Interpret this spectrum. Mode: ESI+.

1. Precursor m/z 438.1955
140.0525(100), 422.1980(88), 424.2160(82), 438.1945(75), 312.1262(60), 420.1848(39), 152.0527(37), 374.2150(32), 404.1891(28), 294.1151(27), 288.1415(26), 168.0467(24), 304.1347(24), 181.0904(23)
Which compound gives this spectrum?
Mass differences fit H2O to 420.1848. Retention 171 s.

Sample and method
Organism or sample type: Cyanobacteria
Mass spectrometer: maXis
Study: Cyanobacteria Plate 32 33 34
Repository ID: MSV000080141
